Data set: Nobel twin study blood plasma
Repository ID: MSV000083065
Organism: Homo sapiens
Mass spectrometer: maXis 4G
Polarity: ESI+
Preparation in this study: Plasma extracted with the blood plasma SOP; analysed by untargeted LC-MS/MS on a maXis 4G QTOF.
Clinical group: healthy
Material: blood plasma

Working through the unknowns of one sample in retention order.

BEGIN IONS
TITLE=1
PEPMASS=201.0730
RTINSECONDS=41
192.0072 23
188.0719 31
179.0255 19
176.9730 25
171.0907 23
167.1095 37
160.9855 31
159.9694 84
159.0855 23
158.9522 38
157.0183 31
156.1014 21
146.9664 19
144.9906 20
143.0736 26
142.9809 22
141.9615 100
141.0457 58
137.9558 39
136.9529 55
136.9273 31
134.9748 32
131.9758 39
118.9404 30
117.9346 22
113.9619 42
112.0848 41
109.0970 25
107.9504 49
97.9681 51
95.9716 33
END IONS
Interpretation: Unknown.

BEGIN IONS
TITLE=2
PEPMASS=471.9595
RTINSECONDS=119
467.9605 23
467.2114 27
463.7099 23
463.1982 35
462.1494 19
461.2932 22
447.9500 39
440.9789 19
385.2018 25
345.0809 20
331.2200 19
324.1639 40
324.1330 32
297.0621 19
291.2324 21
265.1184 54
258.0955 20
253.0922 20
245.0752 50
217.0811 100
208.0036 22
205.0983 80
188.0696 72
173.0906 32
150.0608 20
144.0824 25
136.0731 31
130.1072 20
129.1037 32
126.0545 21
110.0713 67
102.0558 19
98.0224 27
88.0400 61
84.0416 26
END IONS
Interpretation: Fragments with one fitting formula: 126.0545 C6H8NO2+, 110.0713 C5H8N3+. Possible markers: 110.0713 (histidine immonium).

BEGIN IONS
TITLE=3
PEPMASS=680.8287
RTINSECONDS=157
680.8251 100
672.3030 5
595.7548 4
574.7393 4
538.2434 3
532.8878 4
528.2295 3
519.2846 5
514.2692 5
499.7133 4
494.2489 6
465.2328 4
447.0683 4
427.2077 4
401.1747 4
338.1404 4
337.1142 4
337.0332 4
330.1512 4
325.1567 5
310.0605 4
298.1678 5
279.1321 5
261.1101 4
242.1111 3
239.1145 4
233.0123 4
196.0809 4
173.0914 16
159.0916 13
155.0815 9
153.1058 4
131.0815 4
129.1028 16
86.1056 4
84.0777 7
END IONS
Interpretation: Fragments with one fitting formula: 173.0914 C7H13N2O3+, 159.0916 C10H11N2+, 155.0815 C7H11N2O2+, 131.0815 C5H11N2O2+. Possible markers: 159.0916 (tryptophan immonium).

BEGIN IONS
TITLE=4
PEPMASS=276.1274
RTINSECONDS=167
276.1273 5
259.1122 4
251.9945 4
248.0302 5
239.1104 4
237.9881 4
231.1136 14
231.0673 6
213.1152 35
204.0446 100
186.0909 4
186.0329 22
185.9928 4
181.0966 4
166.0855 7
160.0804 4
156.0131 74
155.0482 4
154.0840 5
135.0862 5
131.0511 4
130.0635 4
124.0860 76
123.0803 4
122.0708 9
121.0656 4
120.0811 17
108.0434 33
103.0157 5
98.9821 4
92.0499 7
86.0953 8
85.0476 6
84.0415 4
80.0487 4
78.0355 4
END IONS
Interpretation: Fragments with one fitting formula: 124.0860 C6H10N3+, 122.0708 C6H8N3+.

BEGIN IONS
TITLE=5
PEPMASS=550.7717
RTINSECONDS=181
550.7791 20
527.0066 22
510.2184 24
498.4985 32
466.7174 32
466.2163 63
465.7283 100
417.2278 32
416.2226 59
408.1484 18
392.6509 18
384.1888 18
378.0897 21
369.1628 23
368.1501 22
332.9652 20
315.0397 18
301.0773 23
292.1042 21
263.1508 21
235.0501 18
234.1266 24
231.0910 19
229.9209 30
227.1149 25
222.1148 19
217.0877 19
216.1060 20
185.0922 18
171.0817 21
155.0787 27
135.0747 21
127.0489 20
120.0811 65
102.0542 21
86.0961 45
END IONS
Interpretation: Fragments with one fitting formula: 102.0542 C4H8NO2+, 86.0961 C5H12N+. Possible markers: 86.0961 (leucine or isoleucine immonium).

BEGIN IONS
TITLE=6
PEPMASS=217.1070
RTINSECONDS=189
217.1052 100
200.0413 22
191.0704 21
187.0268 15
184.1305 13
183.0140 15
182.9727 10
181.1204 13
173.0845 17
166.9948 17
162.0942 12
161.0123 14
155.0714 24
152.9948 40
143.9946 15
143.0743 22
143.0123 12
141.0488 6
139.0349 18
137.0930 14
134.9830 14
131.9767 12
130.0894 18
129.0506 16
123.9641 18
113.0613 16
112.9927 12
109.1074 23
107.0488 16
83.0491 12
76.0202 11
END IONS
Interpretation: Fragments with one fitting formula: 83.0491 C5H7O+.

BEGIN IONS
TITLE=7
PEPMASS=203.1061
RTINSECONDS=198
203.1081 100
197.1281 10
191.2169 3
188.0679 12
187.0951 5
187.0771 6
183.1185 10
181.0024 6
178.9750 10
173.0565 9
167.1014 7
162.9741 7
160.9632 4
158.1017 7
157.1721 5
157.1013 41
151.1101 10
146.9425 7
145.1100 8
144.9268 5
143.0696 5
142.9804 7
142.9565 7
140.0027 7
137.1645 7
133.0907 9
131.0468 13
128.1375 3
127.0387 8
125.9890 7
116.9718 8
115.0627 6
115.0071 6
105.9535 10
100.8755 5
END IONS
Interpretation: Precursor loses CH2O2 to 157.1013. Fragments with one fitting formula: 157.1013 C12H13+.

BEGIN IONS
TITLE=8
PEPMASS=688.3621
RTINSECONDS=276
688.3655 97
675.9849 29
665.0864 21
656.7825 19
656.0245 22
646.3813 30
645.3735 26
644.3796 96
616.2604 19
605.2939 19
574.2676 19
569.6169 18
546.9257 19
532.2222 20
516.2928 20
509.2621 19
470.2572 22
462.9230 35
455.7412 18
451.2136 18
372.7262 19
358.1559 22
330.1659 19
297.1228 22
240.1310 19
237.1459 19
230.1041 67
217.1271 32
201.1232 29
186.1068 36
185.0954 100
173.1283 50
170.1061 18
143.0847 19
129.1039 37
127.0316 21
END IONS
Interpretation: Fragments with one fitting formula: 173.1283 C8H17N2O2+, 143.0847 C11H11+.

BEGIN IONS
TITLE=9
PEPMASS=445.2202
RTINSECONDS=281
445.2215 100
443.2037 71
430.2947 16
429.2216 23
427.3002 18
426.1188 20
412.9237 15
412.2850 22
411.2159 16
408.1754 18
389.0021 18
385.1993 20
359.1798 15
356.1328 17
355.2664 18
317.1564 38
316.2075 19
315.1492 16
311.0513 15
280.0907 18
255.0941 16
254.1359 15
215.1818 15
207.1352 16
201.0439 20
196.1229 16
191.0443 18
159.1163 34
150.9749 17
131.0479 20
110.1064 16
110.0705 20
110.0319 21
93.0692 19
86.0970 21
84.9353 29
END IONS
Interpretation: Precursor loses C2H4O2 to 385.1993. Fragments with one fitting formula: 159.1163 C12H15+, 110.0705 C5H8N3+, 93.0692 C7H9+. Possible markers: 110.0705 (histidine immonium).

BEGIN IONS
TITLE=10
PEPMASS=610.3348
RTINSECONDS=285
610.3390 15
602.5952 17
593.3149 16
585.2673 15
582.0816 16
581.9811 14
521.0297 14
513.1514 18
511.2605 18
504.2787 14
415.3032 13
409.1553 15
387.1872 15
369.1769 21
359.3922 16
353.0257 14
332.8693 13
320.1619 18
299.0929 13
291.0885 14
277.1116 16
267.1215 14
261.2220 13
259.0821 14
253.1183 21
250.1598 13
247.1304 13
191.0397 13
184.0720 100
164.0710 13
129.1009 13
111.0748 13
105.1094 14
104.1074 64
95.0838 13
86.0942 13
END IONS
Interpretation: Best ion formula, uncertain: C28H53NO11P+. This ion alone may not settle the call.

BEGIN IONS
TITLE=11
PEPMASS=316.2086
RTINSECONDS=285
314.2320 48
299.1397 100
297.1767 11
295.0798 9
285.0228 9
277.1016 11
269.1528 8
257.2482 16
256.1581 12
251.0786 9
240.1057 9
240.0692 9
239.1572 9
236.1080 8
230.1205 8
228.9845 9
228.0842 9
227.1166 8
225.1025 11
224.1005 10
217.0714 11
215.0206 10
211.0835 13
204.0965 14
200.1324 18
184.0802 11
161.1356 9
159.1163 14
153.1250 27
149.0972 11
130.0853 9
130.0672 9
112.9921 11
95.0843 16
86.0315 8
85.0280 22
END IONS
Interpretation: Fragments with one fitting formula: 159.1163 C12H15+, 85.0280 C4H5O2+.

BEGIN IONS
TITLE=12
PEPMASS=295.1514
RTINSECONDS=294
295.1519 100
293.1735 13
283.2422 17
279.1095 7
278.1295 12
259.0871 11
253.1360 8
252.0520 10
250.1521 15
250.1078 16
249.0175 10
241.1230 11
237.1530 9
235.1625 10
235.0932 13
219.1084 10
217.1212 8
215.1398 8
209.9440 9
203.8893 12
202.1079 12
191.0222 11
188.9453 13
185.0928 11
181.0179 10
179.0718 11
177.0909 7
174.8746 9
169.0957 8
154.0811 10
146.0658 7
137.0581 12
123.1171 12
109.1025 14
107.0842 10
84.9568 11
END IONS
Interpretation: Best ion formula, uncertain: C14H24NaO5+. This ion alone may not settle the call.

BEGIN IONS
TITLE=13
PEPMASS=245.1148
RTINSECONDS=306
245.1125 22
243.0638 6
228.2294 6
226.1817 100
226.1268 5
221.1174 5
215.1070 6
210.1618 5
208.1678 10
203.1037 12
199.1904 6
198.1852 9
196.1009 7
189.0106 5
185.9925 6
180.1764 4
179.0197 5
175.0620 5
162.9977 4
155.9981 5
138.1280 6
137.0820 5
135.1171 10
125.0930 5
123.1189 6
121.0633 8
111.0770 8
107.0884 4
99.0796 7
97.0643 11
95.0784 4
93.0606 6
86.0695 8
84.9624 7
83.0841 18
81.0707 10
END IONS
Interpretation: Precursor loses C2H2O to 203.1037. Fragments with one fitting formula: 137.0820 C6H9N4+, 97.0643 C6H9O+.

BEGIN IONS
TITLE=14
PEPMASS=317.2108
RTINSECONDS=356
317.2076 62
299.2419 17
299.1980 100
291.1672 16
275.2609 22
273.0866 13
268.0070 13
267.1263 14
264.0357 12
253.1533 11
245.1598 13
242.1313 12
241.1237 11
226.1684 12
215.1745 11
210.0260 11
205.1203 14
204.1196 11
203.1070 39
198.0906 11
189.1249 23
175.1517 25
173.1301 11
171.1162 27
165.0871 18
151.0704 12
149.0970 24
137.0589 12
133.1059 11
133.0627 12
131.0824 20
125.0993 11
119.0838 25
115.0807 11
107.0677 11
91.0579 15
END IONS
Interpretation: Fragments with one fitting formula: 171.1162 C13H15+.

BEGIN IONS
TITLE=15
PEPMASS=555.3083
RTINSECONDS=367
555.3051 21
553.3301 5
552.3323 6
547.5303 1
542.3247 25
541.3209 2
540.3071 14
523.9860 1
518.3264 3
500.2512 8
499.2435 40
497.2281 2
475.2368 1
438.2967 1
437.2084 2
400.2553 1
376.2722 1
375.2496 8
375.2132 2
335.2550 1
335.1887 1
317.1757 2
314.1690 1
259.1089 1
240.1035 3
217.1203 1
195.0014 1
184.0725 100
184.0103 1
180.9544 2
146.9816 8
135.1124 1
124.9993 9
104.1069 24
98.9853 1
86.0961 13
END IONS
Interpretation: Precursor loses C4H8 to 499.2435. Fragments with one fitting formula: 104.1069 C5H14NO+, 86.0961 C5H12N+. Possible markers: 104.1069 (choline).

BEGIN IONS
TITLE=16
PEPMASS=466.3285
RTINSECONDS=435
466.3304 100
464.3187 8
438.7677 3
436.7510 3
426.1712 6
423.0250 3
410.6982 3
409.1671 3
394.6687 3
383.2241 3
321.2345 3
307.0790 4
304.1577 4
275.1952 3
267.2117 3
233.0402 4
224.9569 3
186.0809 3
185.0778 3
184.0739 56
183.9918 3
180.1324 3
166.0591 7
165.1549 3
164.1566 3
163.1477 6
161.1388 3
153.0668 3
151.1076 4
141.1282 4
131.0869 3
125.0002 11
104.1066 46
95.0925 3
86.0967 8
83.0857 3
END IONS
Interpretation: Composition C23H49NO6P+; not identified further.
